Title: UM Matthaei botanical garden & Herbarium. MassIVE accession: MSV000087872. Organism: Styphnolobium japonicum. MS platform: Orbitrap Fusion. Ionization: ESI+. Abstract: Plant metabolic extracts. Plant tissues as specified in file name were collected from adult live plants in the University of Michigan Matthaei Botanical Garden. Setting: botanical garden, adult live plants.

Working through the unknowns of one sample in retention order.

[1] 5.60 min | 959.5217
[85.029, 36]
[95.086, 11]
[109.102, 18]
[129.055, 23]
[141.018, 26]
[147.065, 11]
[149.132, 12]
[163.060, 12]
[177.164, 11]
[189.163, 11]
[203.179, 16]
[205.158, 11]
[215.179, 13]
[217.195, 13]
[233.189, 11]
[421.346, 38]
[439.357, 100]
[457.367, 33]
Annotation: Tentatively soyasaponin A3, CC1OC(OC2C(OC3C(OC4CCC5(C)C(CCC6(C)C5CC=C5C7CC(C)(C)C(O)C(O)C7(C)CCC56C)C4(C)CO)OC(C(=O)O)C(O)C3O)OC(CO)C(O)C2O)C(O)C(O)C1O or a related isomer (C48H78O19, [M+H]+). Estimated probability 0.53.
Peak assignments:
- 85.029 = C4H5O2+
- 95.086 = C7H11+
- 109.102 = C8H13+
- 129.055 = C6H9O3+
- 141.018 = C6H5O4+
- 147.065 = C6H11O4+
- 149.132 = C11H17+
- 163.060 = C6H11O5+
- 177.164 = C13H21+
- 189.163 = C14H21+
- 203.179 = C15H23+
- 205.158 = C14H21O+
- 215.179 = C16H23+
- 217.195 = C16H25+
- 421.346 = C30H45O+
- 439.357 = C30H47O2+
- 457.367 = C30H49O3+
Structure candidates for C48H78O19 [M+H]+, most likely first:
- CC1OC(OC2C(OC3C(OC4CCC5(C)C(CCC6(C)C5CC=C5C7CC(C)(CO)CC(O)C7(C)CCC56C)C4(C)CO)OC(C(=O)O)C(O)C3O)OC(CO)C(O)C2O)C(O)C(O)C1O (20%)
- soyasaponin A3, CC1OC(OC2C(OC3C(OC4CCC5(C)C(CCC6(C)C5CC=C5C7CC(C)(C)C(O)C(O)C7(C)CCC56C)C4(C)CO)OC(C(=O)O)C(O)C3O)OC(CO)C(O)C2O)C(O)C(O)C1O (10%)
- other (70%)

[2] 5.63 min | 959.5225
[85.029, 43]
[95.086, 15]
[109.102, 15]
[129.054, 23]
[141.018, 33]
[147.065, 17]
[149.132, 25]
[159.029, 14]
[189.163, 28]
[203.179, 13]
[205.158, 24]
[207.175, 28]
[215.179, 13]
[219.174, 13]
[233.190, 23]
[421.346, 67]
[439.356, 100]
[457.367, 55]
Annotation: Tentatively soyasaponin A3, CC1OC(OC2C(OC3C(OC4CCC5(C)C(CCC6(C)C5CC=C5C7CC(C)(C)C(O)C(O)C7(C)CCC56C)C4(C)CO)OC(C(=O)O)C(O)C3O)OC(CO)C(O)C2O)C(O)C(O)C1O or a related isomer (C48H78O19, [M+H]+). Estimated probability 0.53.
Peak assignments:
- 85.029 = C4H5O2+
- 95.086 = C7H11+
- 109.102 = C8H13+
- 129.054 = C6H9O3+
- 141.018 = C6H5O4+
- 147.065 = C6H11O4+
- 149.132 = C11H17+
- 159.029 = C6H7O5+
- 189.163 = C14H21+
- 203.179 = C15H23+
- 205.158 = C14H21O+
- 207.175 = C14H23O+
- 215.179 = C16H23+
- 219.174 = C15H23O+
- 233.190 = C16H25O+
- 421.346 = C30H45O+
- 439.356 = C30H47O2+
- 457.367 = C30H49O3+
Structure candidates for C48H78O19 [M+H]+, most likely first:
- CC1OC(OC2C(OC3C(OC4CCC5(C)C(CCC6(C)C5CC=C5C7CC(C)(CO)CC(O)C7(C)CCC56C)C4(C)CO)OC(C(=O)O)C(O)C3O)OC(CO)C(O)C2O)C(O)C(O)C1O (20%)
- soyasaponin A3, CC1OC(OC2C(OC3C(OC4CCC5(C)C(CCC6(C)C5CC=C5C7CC(C)(C)C(O)C(O)C7(C)CCC56C)C4(C)CO)OC(C(=O)O)C(O)C3O)OC(CO)C(O)C2O)C(O)C(O)C1O (10%)
- other (70%)

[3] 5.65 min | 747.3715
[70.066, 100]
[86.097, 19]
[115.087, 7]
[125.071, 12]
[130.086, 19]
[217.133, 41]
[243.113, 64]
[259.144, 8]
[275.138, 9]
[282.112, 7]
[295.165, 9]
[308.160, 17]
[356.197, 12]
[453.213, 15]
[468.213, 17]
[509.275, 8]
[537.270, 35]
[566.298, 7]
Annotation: Low-mass fragments fit 130.086 C6H12NO2+, 125.071 C6H9N2O+, 115.087 C5H11N2O+, 86.097 C5H12N+, 70.066 C4H8N+. Possible markers: 86.097 (leucine or isoleucine immonium), 70.066 (proline immonium). No formula scored well. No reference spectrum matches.

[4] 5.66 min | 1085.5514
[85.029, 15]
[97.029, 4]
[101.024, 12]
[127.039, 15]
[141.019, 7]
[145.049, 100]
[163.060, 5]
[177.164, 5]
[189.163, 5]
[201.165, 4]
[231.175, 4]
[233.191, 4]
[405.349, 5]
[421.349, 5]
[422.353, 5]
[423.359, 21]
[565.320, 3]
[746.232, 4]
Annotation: Likely formula C54H84O22 ([M+H]+, ion C54H85O22+). Estimated probability 0.74.
Peak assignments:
- 85.029 = C4H5O2+
- 97.029 = C5H5O2+
- 101.024 = C4H5O3+
- 127.039 = C6H7O3+
- 141.019 = C6H5O4+
- 145.049 = C6H9O4+
- 163.060 = C6H11O5+
- 177.164 = C13H21+
- 189.163 = C14H21+
- 233.191 = C16H25O+
- 421.349 = C30H45O+

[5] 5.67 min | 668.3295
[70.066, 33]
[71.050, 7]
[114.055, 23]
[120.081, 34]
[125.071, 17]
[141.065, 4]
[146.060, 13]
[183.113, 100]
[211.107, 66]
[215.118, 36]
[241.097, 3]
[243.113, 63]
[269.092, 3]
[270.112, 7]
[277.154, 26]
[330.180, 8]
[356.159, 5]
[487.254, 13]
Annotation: Low-mass fragments fit 125.071 C6H9N2O+, 120.081 C8H10N+, 114.055 C5H8NO2+, 71.050 C4H7O+, 70.066 C4H8N+. Possible markers: 120.081 (phenylalanine immonium), 70.066 (proline immonium). No formula scored well. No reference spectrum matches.

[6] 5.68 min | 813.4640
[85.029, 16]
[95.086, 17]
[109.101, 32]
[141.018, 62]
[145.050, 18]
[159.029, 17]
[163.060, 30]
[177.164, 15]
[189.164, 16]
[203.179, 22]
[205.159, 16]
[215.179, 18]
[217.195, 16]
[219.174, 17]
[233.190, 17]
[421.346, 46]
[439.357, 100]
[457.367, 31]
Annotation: Tentatively Kudzusaponin SA1, CC1(C)CC2C3=CCC4C5(C)CCC(OC6OC(C(=O)O)C(O)C(O)C6OC6OC(CO)C(O)C(O)C6O)C(C)(CO)C5CCC4(C)C3(C)CCC2(C)C(O)C1O or a related isomer (C42H68O15, [M+H]+). Estimated probability 0.52.
Peak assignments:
- 85.029 = C4H5O2+
- 95.086 = C7H11+
- 109.101 = C8H13+
- 141.018 = C6H5O4+
- 145.050 = C6H9O4+
- 159.029 = C6H7O5+
- 163.060 = C6H11O5+
- 177.164 = C13H21+
- 189.164 = C14H21+
- 203.179 = C15H23+
- 205.159 = C14H21O+
- 215.179 = C16H23+
- 217.195 = C16H25+
- 219.174 = C15H23O+
- 233.190 = C16H25O+
- 421.346 = C30H45O+
- 439.357 = C30H47O2+
- 457.367 = C30H49O3+
Structure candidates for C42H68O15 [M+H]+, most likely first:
- Kudzusaponin SA1, CC1(C)CC2C3=CCC4C5(C)CCC(OC6OC(C(=O)O)C(O)C(O)C6OC6OC(CO)C(O)C(O)C6O)C(C)(CO)C5CCC4(C)C3(C)CCC2(C)C(O)C1O (16%)
- other (84%)

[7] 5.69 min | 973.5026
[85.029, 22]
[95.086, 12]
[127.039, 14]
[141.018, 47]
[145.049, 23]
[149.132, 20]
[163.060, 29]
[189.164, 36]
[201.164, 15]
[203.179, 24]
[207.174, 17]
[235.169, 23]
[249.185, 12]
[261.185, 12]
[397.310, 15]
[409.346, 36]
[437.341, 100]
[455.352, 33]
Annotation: Tentatively CC1(C)CCC2(C(=O)OC3OC(CO)C(O)C(O)C3O)CCC3(C)C(=CCC4C5(C)CCC(OC6OC(CO)C(O)C(OC7OC(C(=O)O)C(O)C(O)C7O)C6O)C(C)(CO)C5CCC43C)C2C1 or a related isomer (C48H76O20, [M+H]+). Likely class: Prenol lipids. Estimated probability 0.52.
Peak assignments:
- 85.029 = C4H5O2+
- 95.086 = C7H11+
- 127.039 = C6H7O3+
- 141.018 = C6H5O4+
- 145.049 = C6H9O4+
- 149.132 = C11H17+
- 163.060 = C6H11O5+
- 189.164 = C14H21+
- 201.164 = C15H21+
- 203.179 = C15H23+
- 207.174 = C14H23O+
- 235.169 = C15H23O2+
- 249.185 = C16H25O2+
- 261.185 = C17H25O2+
- 397.310 = C27H41O2+
- 409.346 = C29H45O+
- 437.341 = C30H45O2+
- 455.352 = C30H47O3+

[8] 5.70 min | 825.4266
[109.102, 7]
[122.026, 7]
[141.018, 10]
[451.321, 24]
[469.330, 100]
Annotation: Likely formula C42H64O16 ([M+H]+, ion C42H65O16+). Estimated probability 0.79.
Peak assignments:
- 109.102 = C8H13+
- 141.018 = C6H5O4+
- 451.321 = C30H43O3+
- 469.330 = C30H45O4+
Structure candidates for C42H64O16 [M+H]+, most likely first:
- CC12CCC3(C)C(=CC(=O)C4C5(C)CCC(OC6OC(C(=O)O)C(O)C(O)C6OC6OC(CO)C(O)C(O)C6O)C(C)(C)C5CCC43C)C1CC(C)(C(=O)O)C(O)C2 (28%)
- other (72%)

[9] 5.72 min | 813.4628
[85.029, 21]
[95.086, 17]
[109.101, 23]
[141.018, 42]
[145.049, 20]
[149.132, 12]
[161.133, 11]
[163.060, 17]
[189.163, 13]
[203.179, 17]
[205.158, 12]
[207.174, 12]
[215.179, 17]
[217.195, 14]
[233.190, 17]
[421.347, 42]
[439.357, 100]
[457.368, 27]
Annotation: Tentatively Kudzusaponin SA1, CC1(C)CC2C3=CCC4C5(C)CCC(OC6OC(C(=O)O)C(O)C(O)C6OC6OC(CO)C(O)C(O)C6O)C(C)(CO)C5CCC4(C)C3(C)CCC2(C)C(O)C1O or a related isomer (C42H68O15, [M+H]+). Estimated probability 0.52.
Peak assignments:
- 85.029 = C4H5O2+
- 95.086 = C7H11+
- 109.101 = C8H13+
- 141.018 = C6H5O4+
- 145.049 = C6H9O4+
- 149.132 = C11H17+
- 161.133 = C12H17+
- 163.060 = C6H11O5+
- 189.163 = C14H21+
- 203.179 = C15H23+
- 207.174 = C14H23O+
- 217.195 = C16H25+
- 233.190 = C16H25O+
- 421.347 = C30H45O+
- 439.357 = C30H47O2+
- 457.368 = C30H49O3+
Structure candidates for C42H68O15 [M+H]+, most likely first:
- Kudzusaponin SA1, CC1(C)CC2C3=CCC4C5(C)CCC(OC6OC(C(=O)O)C(O)C(O)C6OC6OC(CO)C(O)C(O)C6O)C(C)(CO)C5CCC4(C)C3(C)CCC2(C)C(O)C1O (16%)
- other (84%)

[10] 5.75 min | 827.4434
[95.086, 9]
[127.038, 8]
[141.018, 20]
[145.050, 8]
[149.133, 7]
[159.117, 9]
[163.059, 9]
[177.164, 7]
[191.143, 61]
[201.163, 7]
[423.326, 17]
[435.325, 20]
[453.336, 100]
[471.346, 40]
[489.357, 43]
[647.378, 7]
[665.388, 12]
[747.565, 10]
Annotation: Likely formula C42H66O16 ([M+H]+, ion C42H67O16+). Estimated probability 0.79.
Peak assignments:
- 95.086 = C7H11+
- 127.038 = C6H7O3+
- 141.018 = C6H5O4+
- 145.050 = C6H9O4+
- 149.133 = C11H17+
- 159.117 = C12H15+
- 177.164 = C13H21+
- 191.143 = C13H19O+
- 423.326 = C29H43O2+
- 453.336 = C30H45O3+
- 471.346 = C30H47O4+
- 489.357 = C30H49O5+
- 647.378 = C36H55O10+
- 665.388 = C36H57O11+

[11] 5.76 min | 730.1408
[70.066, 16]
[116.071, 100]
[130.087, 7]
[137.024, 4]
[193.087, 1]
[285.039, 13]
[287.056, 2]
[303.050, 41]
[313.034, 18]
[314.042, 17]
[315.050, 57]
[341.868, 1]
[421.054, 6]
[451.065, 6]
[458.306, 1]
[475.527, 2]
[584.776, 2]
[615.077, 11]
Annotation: Low-mass fragments fit 130.087 C6H12NO2+, 116.071 C5H10NO2+, 70.066 C4H8N+. Possible markers: 70.066 (proline immonium). No formula scored well. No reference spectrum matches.

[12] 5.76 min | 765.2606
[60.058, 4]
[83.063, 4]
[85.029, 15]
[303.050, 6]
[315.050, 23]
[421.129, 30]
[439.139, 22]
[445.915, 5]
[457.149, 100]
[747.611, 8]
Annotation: Best ion formula, uncertain: C36H45O18+. Estimated probability 0.51.
Peak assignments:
- 85.029 = C4H5O2+
- 303.050 = C15H11O7+
- 315.050 = C16H11O7+
- 421.129 = C24H21O7+
- 439.139 = C24H23O8+
- 457.149 = C24H25O9+

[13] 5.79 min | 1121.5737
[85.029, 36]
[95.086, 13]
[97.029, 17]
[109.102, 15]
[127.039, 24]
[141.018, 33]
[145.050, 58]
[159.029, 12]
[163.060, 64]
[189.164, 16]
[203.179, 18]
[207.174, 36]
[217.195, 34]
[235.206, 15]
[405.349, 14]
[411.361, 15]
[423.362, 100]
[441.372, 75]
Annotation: Likely formula C54H88O24 ([M+H]+, ion C54H89O24+). Likely class: Prenol lipids. Estimated probability 0.85.
Peak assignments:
- 85.029 = C4H5O2+
- 95.086 = C7H11+
- 97.029 = C5H5O2+
- 109.102 = C8H13+
- 127.039 = C6H7O3+
- 141.018 = C6H5O4+
- 145.050 = C6H9O4+
- 159.029 = C6H7O5+
- 163.060 = C6H11O5+
- 189.164 = C14H21+
- 203.179 = C15H23+
- 207.174 = C14H23O+
- 217.195 = C16H25+
- 235.206 = C16H27O+
- 423.362 = C30H47O+
- 441.372 = C30H49O2+

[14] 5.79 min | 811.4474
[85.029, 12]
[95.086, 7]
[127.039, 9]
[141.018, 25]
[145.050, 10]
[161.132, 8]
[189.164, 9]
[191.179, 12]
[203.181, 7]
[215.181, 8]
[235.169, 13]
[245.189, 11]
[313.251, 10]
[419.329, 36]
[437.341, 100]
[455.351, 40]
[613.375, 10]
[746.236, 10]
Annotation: Likely formula C42H66O15 ([M+H]+, ion C42H67O15+). Estimated probability 0.75.
Peak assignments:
- 85.029 = C4H5O2+
- 95.086 = C7H11+
- 127.039 = C6H7O3+
- 141.018 = C6H5O4+
- 145.050 = C6H9O4+
- 161.132 = C12H17+
- 189.164 = C14H21+
- 191.179 = C14H23+
- 203.181 = C15H23+
- 215.181 = C16H23+
- 235.169 = C15H23O2+
- 437.341 = C30H45O2+
- 613.375 = C36H53O8+

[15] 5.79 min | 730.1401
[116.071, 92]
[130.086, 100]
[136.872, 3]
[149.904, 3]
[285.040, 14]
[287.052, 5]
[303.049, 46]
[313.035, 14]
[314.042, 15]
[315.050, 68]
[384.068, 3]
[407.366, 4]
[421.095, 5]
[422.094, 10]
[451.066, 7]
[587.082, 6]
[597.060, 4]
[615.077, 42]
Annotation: Low-mass fragments fit 130.086 C6H12NO2+, 116.071 C5H10NO2+. Tentative formulas, best first: C36H28NO16+ 0.27. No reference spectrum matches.

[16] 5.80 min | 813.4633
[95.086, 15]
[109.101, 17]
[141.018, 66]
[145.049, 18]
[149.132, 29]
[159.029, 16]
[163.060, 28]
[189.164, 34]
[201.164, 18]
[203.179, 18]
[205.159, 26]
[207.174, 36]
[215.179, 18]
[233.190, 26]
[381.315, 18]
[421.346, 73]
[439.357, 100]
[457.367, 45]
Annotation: Tentatively Kudzusaponin SA1, CC1(C)CC2C3=CCC4C5(C)CCC(OC6OC(C(=O)O)C(O)C(O)C6OC6OC(CO)C(O)C(O)C6O)C(C)(CO)C5CCC4(C)C3(C)CCC2(C)C(O)C1O or a related isomer (C42H68O15, [M+H]+). Estimated probability 0.52.
Peak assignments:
- 95.086 = C7H11+
- 109.101 = C8H13+
- 141.018 = C6H5O4+
- 145.049 = C6H9O4+
- 149.132 = C11H17+
- 159.029 = C6H7O5+
- 163.060 = C6H11O5+
- 189.164 = C14H21+
- 201.164 = C15H21+
- 203.179 = C15H23+
- 205.159 = C14H21O+
- 207.174 = C14H23O+
- 215.179 = C16H23+
- 233.190 = C16H25O+
- 381.315 = C27H41O+
- 421.346 = C30H45O+
- 439.357 = C30H47O2+
- 457.367 = C30H49O3+
Structure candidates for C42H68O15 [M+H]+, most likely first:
- Kudzusaponin SA1, CC1(C)CC2C3=CCC4C5(C)CCC(OC6OC(C(=O)O)C(O)C(O)C6OC6OC(CO)C(O)C(O)C6O)C(C)(CO)C5CCC4(C)C3(C)CCC2(C)C(O)C1O (16%)
- other (84%)

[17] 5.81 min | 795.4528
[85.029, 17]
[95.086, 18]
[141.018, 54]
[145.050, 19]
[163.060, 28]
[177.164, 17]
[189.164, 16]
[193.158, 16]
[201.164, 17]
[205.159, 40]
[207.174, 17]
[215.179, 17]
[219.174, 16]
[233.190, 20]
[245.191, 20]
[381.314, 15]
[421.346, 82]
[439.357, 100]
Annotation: Likely formula C42H66O14 ([M+H]+, ion C42H67O14+). Estimated probability 0.84.
Peak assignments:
- 85.029 = C4H5O2+
- 95.086 = C7H11+
- 141.018 = C6H5O4+
- 145.050 = C6H9O4+
- 163.060 = C6H11O5+
- 177.164 = C13H21+
- 189.164 = C14H21+
- 193.158 = C13H21O+
- 201.164 = C15H21+
- 205.159 = C14H21O+
- 207.174 = C14H23O+
- 215.179 = C16H23+
- 233.190 = C16H25O+
- 245.191 = C17H25O+
- 421.346 = C30H45O+
- 439.357 = C30H47O2+
Structure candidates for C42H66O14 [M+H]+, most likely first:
- CC1(C)CC(=O)C2(C)CCC3(C)C(=CCC4C5(C)CCC(OC6OC(C(=O)O)C(O)C(O)C6OC6OC(CO)C(O)C(O)C6O)C(C)(CO)C5CCC43C)C2C1 (11%)
- other (89%)

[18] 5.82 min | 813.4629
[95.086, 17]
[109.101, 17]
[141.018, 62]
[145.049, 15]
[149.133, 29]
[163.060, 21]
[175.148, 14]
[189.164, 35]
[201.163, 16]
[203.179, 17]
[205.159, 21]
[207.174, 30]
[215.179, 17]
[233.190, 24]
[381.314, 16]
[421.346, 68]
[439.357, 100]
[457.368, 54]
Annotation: Tentatively Kudzusaponin SA1, CC1(C)CC2C3=CCC4C5(C)CCC(OC6OC(C(=O)O)C(O)C(O)C6OC6OC(CO)C(O)C(O)C6O)C(C)(CO)C5CCC4(C)C3(C)CCC2(C)C(O)C1O or a related isomer (C42H68O15, [M+H]+). Estimated probability 0.52.
Peak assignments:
- 95.086 = C7H11+
- 109.101 = C8H13+
- 141.018 = C6H5O4+
- 145.049 = C6H9O4+
- 149.133 = C11H17+
- 163.060 = C6H11O5+
- 175.148 = C13H19+
- 189.164 = C14H21+
- 201.163 = C15H21+
- 203.179 = C15H23+
- 205.159 = C14H21O+
- 207.174 = C14H23O+
- 215.179 = C16H23+
- 233.190 = C16H25O+
- 421.346 = C30H45O+
- 439.357 = C30H47O2+
- 457.368 = C30H49O3+
Structure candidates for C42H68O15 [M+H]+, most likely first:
- Kudzusaponin SA1, CC1(C)CC2C3=CCC4C5(C)CCC(OC6OC(C(=O)O)C(O)C(O)C6OC6OC(CO)C(O)C(O)C6O)C(C)(CO)C5CCC4(C)C3(C)CCC2(C)C(O)C1O (16%)
- other (84%)

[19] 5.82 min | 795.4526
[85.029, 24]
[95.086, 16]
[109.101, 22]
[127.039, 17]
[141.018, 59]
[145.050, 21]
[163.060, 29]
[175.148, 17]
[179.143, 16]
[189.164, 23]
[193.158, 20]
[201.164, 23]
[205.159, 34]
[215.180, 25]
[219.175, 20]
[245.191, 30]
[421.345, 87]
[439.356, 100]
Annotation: Likely formula C42H66O14 ([M+H]+, ion C42H67O14+). Estimated probability 0.83.
Peak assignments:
- 85.029 = C4H5O2+
- 95.086 = C7H11+
- 109.101 = C8H13+
- 127.039 = C6H7O3+
- 141.018 = C6H5O4+
- 145.050 = C6H9O4+
- 163.060 = C6H11O5+
- 175.148 = C13H19+
- 179.143 = C12H19O+
- 189.164 = C14H21+
- 193.158 = C13H21O+
- 201.164 = C15H21+
- 205.159 = C14H21O+
- 215.180 = C16H23+
- 219.175 = C15H23O+
- 245.191 = C17H25O+
- 439.356 = C30H47O2+
Structure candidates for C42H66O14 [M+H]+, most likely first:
- CC1(C)CC(=O)C2(C)CCC3(C)C(=CCC4C5(C)CCC(OC6OC(C(=O)O)C(O)C(O)C6OC6OC(CO)C(O)C(O)C6O)C(C)(CO)C5CCC43C)C2C1 (11%)
- other (89%)

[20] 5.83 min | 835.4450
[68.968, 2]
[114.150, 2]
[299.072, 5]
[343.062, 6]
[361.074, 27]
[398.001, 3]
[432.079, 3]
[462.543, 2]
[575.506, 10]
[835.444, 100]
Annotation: Likely formula C42H68O15 ([M+Na]+, ion C42H68NaO15+). Estimated probability 0.77.
Peak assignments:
- 299.072 = C20H11O3+
- 343.062 = C21H11O5+
- 361.074 = C12H18NaO11+
- 835.444 = precursor

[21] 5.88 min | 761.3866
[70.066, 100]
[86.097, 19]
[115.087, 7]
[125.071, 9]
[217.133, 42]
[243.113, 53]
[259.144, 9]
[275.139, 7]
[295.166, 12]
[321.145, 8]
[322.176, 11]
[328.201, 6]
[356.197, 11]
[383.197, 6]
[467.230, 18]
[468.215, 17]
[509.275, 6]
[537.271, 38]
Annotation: Likely formula C40H52N6O9 ([M+H]+, ion C40H53N6O9+). Estimated probability 0.71.
Peak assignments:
- 70.066 = C4H8N+
- 86.097 = C5H12N+
- 115.087 = C5H11N2O+
- 125.071 = C6H9N2O+
- 217.133 = C13H17N2O+
- 243.113 = C14H15N2O2+
- 259.144 = C15H19N2O2+
- 275.139 = C15H19N2O3+
- 321.145 = C16H21N2O5+
- 322.176 = C16H24N3O4+
- 356.197 = C20H26N3O3+
- 383.197 = C22H27N2O4+
- 468.215 = C25H30N3O6+
- 537.271 = C29H37N4O6+

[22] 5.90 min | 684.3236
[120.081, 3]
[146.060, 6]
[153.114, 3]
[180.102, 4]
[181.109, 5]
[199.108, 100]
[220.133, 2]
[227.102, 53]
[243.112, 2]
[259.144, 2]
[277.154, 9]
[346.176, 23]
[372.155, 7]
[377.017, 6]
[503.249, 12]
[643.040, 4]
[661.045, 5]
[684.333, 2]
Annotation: Best ion formula, uncertain: C34H46N5O10+. Estimated probability 0.51.
Peak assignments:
- 146.060 = C9H8NO+
- 181.109 = C8H13N4O+
- 199.108 = C9H15N2O3+
- 227.102 = C10H15N2O4+
- 346.176 = C18H24N3O4+
- 372.155 = C19H22N3O5+
- 684.333 = precursor

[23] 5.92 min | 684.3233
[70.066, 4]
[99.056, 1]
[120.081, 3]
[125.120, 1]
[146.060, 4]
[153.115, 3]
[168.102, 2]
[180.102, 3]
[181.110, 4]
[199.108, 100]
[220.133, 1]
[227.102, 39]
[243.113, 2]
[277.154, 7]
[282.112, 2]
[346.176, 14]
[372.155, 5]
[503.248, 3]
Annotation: Best ion formula, uncertain: C34H46N5O10+. Estimated probability 0.51.
Peak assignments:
- 181.110 = C8H13N4O+
- 199.108 = C9H15N2O3+
- 227.102 = C10H15N2O4+
- 277.154 = C15H21N2O3+
- 346.176 = C18H24N3O4+
- 372.155 = C19H22N3O5+

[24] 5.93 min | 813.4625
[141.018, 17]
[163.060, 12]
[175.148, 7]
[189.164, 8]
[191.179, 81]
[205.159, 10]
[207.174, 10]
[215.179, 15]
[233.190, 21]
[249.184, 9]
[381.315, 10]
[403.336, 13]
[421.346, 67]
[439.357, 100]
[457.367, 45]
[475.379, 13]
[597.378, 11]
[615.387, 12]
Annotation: Tentatively Kudzusaponin SA1, CC1(C)CC2C3=CCC4C5(C)CCC(OC6OC(C(=O)O)C(O)C(O)C6OC6OC(CO)C(O)C(O)C6O)C(C)(CO)C5CCC4(C)C3(C)CCC2(C)C(O)C1O or a related isomer (C42H68O15, [M+H]+). Estimated probability 0.52.
Peak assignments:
- 141.018 = C6H5O4+
- 163.060 = C6H11O5+
- 175.148 = C13H19+
- 189.164 = C14H21+
- 191.179 = C14H23+
- 205.159 = C14H21O+
- 215.179 = C16H23+
- 233.190 = C16H25O+
- 381.315 = C27H41O+
- 403.336 = C30H43+
- 421.346 = C30H45O+
- 439.357 = C30H47O2+
- 457.367 = C30H49O3+
- 475.379 = C30H51O4+
Structure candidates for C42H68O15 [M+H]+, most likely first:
- Kudzusaponin SA1, CC1(C)CC2C3=CCC4C5(C)CCC(OC6OC(C(=O)O)C(O)C(O)C6OC6OC(CO)C(O)C(O)C6O)C(C)(CO)C5CCC4(C)C3(C)CCC2(C)C(O)C1O (16%)
- other (84%)

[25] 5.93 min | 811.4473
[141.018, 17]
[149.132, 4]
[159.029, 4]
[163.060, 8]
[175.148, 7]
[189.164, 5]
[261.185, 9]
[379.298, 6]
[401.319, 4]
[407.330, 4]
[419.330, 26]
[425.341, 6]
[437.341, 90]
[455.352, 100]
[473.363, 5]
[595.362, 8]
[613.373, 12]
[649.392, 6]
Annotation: Likely formula C42H66O15 ([M+H]+, ion C42H67O15+). Estimated probability 0.79.
Peak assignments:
- 141.018 = C6H5O4+
- 163.060 = C6H11O5+
- 175.148 = C13H19+
- 189.164 = C14H21+
- 261.185 = C17H25O2+
- 425.341 = C29H45O2+
- 437.341 = C30H45O2+
- 455.352 = C30H47O3+
- 473.363 = C30H49O4+
- 613.373 = C36H53O8+
Structure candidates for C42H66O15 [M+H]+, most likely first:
- Azukisaponin III, CC1(C(=O)O)CCC2(C)CCC3(C)C(=CCC4C5(C)CCC(OC6OC(C(=O)O)C(O)C(O)C6OC6OC(CO)C(O)C(O)C6O)C(C)(CO)C5CCC43C)C2C1 (12%)
- other (88%)
